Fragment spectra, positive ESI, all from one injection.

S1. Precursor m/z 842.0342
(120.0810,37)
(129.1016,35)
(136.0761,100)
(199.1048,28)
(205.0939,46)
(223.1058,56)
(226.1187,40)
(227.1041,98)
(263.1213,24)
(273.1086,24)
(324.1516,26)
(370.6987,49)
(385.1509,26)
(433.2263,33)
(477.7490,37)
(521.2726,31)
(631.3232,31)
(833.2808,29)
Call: Fragments with one fitting formula: 136.0761 C8H10NO+, 120.0810 C8H10N+. Possible markers: 136.0761 (tyrosine immonium), 120.0810 (phenylalanine immonium). Formula: undetermined. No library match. Observed at 4.4 min.

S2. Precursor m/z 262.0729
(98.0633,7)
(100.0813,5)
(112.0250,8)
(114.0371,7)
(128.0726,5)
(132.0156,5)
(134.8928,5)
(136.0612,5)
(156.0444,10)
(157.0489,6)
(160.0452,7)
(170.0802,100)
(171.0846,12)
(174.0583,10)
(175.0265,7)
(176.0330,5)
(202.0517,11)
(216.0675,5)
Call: Mass differences fit C2H4O2 to 202.0517. Formula candidates: C10H16NO5S+ (score 0.45, explains 64%). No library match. Observed at 4.0 min.

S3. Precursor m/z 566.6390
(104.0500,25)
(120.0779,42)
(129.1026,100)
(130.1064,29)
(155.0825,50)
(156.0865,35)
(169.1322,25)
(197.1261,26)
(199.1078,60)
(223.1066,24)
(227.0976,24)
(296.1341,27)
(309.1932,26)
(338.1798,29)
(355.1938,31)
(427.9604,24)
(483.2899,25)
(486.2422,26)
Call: Fragments with one fitting formula: 104.0500 C7H6N+. Formula: undetermined. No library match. Observed at 3.9 min.

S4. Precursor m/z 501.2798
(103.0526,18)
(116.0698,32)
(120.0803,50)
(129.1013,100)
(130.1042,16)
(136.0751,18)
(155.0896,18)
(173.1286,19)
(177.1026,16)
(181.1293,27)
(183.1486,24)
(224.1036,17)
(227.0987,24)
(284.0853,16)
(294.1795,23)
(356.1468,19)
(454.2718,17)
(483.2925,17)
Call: Fragments with one fitting formula: 120.0803 C8H10N+, 116.0698 C5H10NO2+. Possible markers: 120.0803 (phenylalanine immonium). Formula: undetermined. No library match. Observed at 4.9 min.

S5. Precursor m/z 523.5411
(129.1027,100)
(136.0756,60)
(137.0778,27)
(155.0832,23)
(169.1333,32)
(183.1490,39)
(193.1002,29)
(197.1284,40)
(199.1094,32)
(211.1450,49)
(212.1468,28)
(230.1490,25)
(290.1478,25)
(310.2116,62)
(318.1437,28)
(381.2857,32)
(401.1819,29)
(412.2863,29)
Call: Formula: undetermined. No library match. Observed at 4.1 min.

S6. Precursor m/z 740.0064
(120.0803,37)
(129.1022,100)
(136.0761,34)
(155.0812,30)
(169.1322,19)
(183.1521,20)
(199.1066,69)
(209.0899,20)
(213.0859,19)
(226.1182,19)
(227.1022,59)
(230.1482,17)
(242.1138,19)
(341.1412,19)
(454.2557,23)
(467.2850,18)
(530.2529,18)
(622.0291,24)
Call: Fragments with one fitting formula: 136.0761 C8H10NO+, 120.0803 C8H10N+. Possible markers: 136.0761 (tyrosine immonium), 120.0803 (phenylalanine immonium). Formula: undetermined. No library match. Observed at 4.7 min.

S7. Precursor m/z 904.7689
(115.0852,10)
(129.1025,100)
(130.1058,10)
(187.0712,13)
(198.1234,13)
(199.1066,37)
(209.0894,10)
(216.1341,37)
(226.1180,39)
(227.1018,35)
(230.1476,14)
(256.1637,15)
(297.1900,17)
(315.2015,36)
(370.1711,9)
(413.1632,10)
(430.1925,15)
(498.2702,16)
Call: Fragments with one fitting formula: 115.0852 C5H11N2O+. Formula: undetermined. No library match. Observed at 4.5 min.

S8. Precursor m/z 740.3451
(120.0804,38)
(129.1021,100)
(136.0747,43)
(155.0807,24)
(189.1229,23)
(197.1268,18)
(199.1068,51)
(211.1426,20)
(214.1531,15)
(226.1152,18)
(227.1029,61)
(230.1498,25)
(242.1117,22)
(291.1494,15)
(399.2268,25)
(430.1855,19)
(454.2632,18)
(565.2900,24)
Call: Fragments with one fitting formula: 120.0804 C8H10N+. Possible markers: 120.0804 (phenylalanine immonium). Formula: undetermined. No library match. Observed at 4.7 min.

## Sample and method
Species: Homo sapiens
Acquired on: maXis
Sample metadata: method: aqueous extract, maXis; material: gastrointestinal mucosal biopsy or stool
Data set: Human dataset
